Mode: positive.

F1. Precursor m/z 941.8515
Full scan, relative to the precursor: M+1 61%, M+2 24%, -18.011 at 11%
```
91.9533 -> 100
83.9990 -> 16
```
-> Best ion formula, uncertain: C59H114NaO6+. This ion alone may not settle the call. Much of the strong signal is not assigned to this ion. Retention time: 22.4 min. Energy setting: 27.5.

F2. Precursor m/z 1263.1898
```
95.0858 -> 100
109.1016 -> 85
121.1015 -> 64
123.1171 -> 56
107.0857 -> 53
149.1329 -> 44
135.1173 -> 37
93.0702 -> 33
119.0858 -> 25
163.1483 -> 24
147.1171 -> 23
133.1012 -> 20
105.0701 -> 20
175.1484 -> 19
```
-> By mass alone: 149.1329 C11H17+, 135.1173 C10H15+, 123.1171 C9H15+, 121.1015 C9H13+, 119.0858 C9H11+, 109.1016 C8H13+, 107.0857 C8H11+, 105.0701 C8H9+, 95.0858 C7H11+, 93.0702 C7H9+. Retention time: 22.4 min. Energy setting: 27.5.

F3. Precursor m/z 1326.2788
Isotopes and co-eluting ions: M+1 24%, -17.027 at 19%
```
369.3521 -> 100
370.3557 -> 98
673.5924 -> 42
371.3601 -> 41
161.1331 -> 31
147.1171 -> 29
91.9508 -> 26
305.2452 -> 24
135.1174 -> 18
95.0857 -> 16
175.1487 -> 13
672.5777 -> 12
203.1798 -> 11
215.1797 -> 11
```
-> By mass alone: 161.1331 C12H17+, 147.1171 C11H15+, 135.1174 C10H15+, 95.0857 C7H11+. Retention time: 22.4 min. Energy setting: 27.5.

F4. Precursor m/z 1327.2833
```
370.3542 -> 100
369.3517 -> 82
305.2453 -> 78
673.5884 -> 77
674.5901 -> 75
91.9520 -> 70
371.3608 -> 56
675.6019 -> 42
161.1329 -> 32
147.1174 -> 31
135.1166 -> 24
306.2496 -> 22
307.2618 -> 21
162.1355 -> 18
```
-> By mass alone: 161.1329 C12H17+, 147.1174 C11H15+. The spectrum may be mixed. Retention time: 22.4 min. Energy setting: 27.5.

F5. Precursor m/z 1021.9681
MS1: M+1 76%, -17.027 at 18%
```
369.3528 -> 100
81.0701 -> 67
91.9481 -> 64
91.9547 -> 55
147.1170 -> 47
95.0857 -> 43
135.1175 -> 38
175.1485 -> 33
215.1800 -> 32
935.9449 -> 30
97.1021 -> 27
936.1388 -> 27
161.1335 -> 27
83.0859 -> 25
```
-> By mass alone: 161.1335 C12H17+, 135.1175 C10H15+, 97.1021 C7H13+, 95.0857 C7H11+, 83.0859 C6H11+, 81.0701 C6H9+. Retention time: 22.4 min. Energy setting: 27.5.

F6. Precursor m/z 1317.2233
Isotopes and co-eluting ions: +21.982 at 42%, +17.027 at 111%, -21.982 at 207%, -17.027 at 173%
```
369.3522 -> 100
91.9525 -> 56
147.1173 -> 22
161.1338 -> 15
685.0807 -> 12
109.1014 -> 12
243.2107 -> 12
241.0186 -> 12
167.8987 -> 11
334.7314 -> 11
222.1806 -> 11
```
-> By mass alone: 161.1338 C12H17+, 147.1173 C11H15+, 109.1014 C8H13+. Retention time: 22.4 min. Energy setting: 27.5.

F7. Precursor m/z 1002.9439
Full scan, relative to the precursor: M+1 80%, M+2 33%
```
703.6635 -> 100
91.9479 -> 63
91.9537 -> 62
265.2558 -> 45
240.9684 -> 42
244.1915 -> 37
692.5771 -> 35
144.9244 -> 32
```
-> Best ion formula, uncertain: C64H124NO6+. Retention time: 22.4 min. Energy setting: 27.5.

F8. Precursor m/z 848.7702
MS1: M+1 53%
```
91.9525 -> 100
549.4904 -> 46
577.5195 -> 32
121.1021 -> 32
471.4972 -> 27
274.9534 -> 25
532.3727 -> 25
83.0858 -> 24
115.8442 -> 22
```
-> Best ion formula, uncertain: C53H102NO6+. Much of the strong signal is not assigned to this ion. Retention time: 22.4 min. Energy setting: 27.5.

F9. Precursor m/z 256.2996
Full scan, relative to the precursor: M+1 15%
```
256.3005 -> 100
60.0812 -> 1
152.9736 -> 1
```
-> [M]+ of C17H38N; probably Trimethyltetradecylammonium, CCCCCCCCCCCCCC[N+](C)(C)C or a near isomer. Likely class: Organonitrogen compounds. This scan alone may not settle the call. Estimated probability 0.86. Retention time: 22.4 min. Energy setting: 27.5.
Peak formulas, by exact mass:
60.0812 C3H10N+
256.3005 C17H38N+ (precursor)
Possible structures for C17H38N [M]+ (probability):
Trimethyltetradecylammonium, CCCCCCCCCCCCCC[N+](C)(C)C: 86%
something else: 14%

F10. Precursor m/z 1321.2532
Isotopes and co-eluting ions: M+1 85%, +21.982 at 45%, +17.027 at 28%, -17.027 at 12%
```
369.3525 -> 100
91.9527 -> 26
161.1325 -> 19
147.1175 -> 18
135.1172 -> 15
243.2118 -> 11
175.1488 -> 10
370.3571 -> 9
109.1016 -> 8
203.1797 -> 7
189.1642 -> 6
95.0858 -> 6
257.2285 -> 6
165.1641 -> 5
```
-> By mass alone: 147.1175 C11H15+, 135.1172 C10H15+, 109.1016 C8H13+, 95.0858 C7H11+. Retention time: 22.4 min. Energy setting: 27.5.

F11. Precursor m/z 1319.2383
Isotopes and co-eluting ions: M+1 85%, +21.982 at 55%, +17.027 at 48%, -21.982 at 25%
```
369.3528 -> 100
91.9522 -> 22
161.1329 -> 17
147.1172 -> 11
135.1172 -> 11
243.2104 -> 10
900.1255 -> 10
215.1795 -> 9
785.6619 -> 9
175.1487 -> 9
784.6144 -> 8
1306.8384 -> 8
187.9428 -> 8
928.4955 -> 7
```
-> By mass alone: 161.1329 C12H17+, 147.1172 C11H15+, 135.1172 C10H15+. Retention time: 22.4 min. Energy setting: 27.5.

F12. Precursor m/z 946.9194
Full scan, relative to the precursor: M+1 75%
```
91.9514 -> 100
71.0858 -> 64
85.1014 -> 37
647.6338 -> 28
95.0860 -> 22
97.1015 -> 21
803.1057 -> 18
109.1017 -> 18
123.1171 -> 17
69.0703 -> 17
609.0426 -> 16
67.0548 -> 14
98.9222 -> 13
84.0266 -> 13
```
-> By mass alone: 123.1171 C9H15+, 109.1017 C8H13+, 97.1015 C7H13+, 95.0860 C7H11+, 85.1014 C6H13+, 71.0858 C5H11+, 69.0703 C5H9+, 67.0548 C5H7+. Retention time: 22.4 min. Energy setting: 27.5.

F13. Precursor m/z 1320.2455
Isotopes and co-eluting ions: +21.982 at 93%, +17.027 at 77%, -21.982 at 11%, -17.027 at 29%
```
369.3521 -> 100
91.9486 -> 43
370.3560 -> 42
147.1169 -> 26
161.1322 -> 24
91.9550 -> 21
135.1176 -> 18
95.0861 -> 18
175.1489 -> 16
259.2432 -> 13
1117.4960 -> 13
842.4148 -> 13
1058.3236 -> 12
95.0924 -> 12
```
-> By mass alone: 135.1176 C10H15+, 95.0861 C7H11+. Retention time: 22.4 min. Energy setting: 27.5.

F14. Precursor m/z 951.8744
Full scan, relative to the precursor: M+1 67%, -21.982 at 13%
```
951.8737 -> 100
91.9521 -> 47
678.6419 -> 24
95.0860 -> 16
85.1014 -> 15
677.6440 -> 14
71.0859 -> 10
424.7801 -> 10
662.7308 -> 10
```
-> By mass alone: 95.0860 C7H11+, 85.1014 C6H13+, 71.0859 C5H11+. Retention time: 22.4 min. Energy setting: 27.5.

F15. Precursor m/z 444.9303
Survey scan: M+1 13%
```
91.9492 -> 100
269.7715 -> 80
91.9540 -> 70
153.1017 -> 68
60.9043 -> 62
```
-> Reads as inorganic or metal-containing ion. Estimated probability 0.65. Retention time: 22.4 min. Energy setting: 27.5.

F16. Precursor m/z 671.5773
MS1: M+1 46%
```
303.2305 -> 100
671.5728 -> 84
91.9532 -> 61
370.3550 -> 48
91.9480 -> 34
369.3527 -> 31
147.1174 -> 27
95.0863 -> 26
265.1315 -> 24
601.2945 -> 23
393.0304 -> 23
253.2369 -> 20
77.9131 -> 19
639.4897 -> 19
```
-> Probably CE 18:2, C45H76O2, as [M+Na]+. This ion alone may not settle the call. Estimated probability 0.74. Retention time: 22.5 min. Energy setting: 27.5.
Peak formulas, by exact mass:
95.0863 C7H11+
147.1174 C11H15+
671.5728 C45H76NaO2+ (precursor)

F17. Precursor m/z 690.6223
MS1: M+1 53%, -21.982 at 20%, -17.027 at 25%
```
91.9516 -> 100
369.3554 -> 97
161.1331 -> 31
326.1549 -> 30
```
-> Best ion formula, uncertain: C47H80NO2+. This scan alone may not settle the call. Retention time: 22.5 min. Energy setting: 27.5.

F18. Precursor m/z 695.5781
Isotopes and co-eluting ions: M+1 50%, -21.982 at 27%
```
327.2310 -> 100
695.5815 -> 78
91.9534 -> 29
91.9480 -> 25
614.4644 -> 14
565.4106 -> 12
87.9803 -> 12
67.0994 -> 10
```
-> A weak lead: CE 20:4, C47H76O2, [M+Na]+. This ion alone may not settle the call. Estimated probability 0.60. Retention time: 22.5 min. Energy setting: 27.5.

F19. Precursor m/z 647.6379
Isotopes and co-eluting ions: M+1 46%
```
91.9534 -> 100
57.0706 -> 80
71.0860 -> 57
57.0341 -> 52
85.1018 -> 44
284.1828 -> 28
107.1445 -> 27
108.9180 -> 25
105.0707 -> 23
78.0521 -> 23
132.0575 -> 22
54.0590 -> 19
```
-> By mass alone: 105.0707 C8H9+, 85.1018 C6H13+, 71.0860 C5H11+, 57.0706 C4H9+, 57.0341 C3H5O+. Retention time: 22.5 min. Energy setting: 27.5.

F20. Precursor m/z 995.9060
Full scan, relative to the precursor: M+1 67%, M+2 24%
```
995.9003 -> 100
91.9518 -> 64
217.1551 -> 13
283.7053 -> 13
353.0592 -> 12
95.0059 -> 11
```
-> Best ion formula, uncertain: C63H120NaO6+. This ion alone may not settle the call. Retention time: 22.5 min. Energy setting: 27.5.

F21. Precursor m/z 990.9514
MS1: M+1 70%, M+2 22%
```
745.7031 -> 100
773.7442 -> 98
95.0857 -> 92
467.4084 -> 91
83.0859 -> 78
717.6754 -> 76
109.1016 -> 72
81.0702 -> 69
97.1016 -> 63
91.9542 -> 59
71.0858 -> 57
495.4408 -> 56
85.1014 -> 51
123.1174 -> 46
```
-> By mass alone: 123.1174 C9H15+, 109.1016 C8H13+, 97.1016 C7H13+, 95.0857 C7H11+, 85.1014 C6H13+, 83.0859 C6H11+, 81.0702 C6H9+, 71.0858 C5H11+. Retention time: 22.6 min. Energy setting: 27.5.

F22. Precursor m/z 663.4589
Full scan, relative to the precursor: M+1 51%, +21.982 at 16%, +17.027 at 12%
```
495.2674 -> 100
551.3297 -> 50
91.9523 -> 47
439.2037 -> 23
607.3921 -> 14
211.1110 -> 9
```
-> [M+H]+ of C42H63O4P; probably Tris(2,4-di-tert-butylphenyl)phosphate, CC(C)(C)c1ccc(OP(=O)(Oc2ccc(C(C)(C)C)cc2C(C)(C)C)Oc2ccc(C(C)(C)C)cc2C(C)(C)C)c(C(C)(C)C)c1 or a near isomer. Estimated probability 0.73. Retention time: 22.6 min. Energy setting: 27.5.
Peak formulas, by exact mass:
439.2037 C26H32O4P+
495.2674 C30H40O4P+
551.3297 C34H48O4P+
607.3921 C38H56O4P+ (C4H8 lost)
Possible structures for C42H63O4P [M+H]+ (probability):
Tris(2,4-di-tert-butylphenyl)phosphate, CC(C)(C)c1ccc(OP(=O)(Oc2ccc(C(C)(C)C)cc2C(C)(C)C)Oc2ccc(C(C)(C)C)cc2C(C)(C)C)c(C(C)(C)C)c1: 48%
tris(3,5-ditert-butylphenyl) phosphate, CC(C)(C)c1cc(OP(=O)(Oc2cc(C(C)(C)C)cc(C(C)(C)C)c2)Oc2cc(C(C)(C)C)cc(C(C)(C)C)c2)cc(C(C)(C)C)c1: 4%
something else: 48%

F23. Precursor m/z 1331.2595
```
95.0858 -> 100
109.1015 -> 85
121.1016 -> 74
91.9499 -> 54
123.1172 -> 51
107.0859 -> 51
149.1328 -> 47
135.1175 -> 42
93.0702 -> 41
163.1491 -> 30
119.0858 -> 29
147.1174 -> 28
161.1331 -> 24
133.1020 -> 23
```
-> By mass alone: 163.1491 C12H19+, 161.1331 C12H17+, 147.1174 C11H15+, 135.1175 C10H15+, 133.1020 C10H13+, 123.1172 C9H15+, 121.1016 C9H13+, 119.0858 C9H11+, 109.1015 C8H13+, 107.0859 C8H11+, 95.0858 C7H11+, 93.0702 C7H9+. Retention time: 22.6 min. Energy setting: 27.5.

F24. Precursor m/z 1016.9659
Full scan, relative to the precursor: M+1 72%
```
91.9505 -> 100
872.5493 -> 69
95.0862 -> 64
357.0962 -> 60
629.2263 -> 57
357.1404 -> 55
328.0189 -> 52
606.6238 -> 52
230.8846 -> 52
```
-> Best ion formula, uncertain: C65H126NO6+. This scan alone may not settle the call. Much of the strong signal is not assigned to this ion. Retention time: 22.6 min. Energy setting: 27.5.

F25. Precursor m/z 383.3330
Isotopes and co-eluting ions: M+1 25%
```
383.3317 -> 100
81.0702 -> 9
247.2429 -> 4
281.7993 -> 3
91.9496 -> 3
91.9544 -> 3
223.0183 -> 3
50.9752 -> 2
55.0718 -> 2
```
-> Best ion formula, uncertain: C27H43O+. This scan alone may not settle the call. Retention time: 22.6 min. Energy setting: 27.5.

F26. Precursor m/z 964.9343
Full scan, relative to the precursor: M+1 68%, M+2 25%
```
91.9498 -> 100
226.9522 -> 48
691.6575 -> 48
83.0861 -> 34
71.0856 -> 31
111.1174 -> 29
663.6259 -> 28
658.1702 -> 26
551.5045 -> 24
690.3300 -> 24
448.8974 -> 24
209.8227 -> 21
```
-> Best ion formula, uncertain: C61H122NO6+. This scan alone may not settle the call. Much of the strong signal is not assigned to this ion. Retention time: 22.7 min. Energy setting: 27.5.

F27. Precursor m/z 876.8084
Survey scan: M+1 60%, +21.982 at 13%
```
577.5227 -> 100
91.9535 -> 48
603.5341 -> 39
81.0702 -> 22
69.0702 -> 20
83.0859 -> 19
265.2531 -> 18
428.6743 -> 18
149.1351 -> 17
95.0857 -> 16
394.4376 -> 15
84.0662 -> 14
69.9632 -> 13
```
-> Best ion formula, uncertain: C55H106NO6+. Retention time: 22.7 min. Energy setting: 27.5.
Peak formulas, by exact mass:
69.0702 C5H9+
81.0702 C6H9+
83.0859 C6H11+
95.0857 C7H11+
265.2531 C18H33O+
577.5227 C37H69O4+
603.5341 C39H71O4+

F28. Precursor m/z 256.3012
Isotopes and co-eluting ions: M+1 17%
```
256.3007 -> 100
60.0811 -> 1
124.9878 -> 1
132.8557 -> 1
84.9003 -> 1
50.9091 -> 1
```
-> Best ion formula, uncertain: C17H38N+. Retention time: 22.8 min. Energy setting: 27.5.

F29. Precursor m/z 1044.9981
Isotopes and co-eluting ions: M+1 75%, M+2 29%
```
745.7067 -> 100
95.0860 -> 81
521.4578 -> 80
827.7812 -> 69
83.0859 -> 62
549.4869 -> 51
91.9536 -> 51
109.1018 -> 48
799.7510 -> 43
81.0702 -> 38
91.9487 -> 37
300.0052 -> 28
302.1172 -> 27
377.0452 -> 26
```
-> By mass alone: 109.1018 C8H13+, 95.0860 C7H11+, 83.0859 C6H11+, 81.0702 C6H9+. Retention time: 22.8 min. Energy setting: 27.5.

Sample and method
Species: Mus musculus
Acquired on: Thermo Q Exactive Orbitrap
Medium: linoleic acid-enriched diet
Material: blood plasma
Treatment: dimethyl fumarate
This injection: sample source: Plasma; diet: LA
Title: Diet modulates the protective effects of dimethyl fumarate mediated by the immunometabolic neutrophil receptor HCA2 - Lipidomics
